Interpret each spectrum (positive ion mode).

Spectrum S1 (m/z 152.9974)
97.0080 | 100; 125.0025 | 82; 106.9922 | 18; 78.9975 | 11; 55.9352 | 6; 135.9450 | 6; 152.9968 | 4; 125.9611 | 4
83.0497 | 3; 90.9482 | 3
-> Reads as metal adduct ion. Estimated probability 0.77. Observed at 0.9 min.

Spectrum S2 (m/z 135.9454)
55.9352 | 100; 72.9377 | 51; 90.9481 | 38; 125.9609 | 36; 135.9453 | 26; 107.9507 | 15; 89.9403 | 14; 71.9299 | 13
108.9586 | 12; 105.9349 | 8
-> Reads as inorganic or metal-containing ion. Estimated probability 0.80. Observed at 0.9 min.

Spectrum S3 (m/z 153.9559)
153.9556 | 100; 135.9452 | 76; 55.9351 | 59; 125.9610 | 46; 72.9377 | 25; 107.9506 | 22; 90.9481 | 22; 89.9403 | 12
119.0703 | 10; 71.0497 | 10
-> Reads as inorganic or metal-containing ion. Estimated probability 0.80. Observed at 0.9 min.

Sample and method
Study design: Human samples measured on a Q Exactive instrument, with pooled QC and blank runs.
Method: Q Exactive
Run type: blank
Data set: data grenoble-08-06-2020-blabla
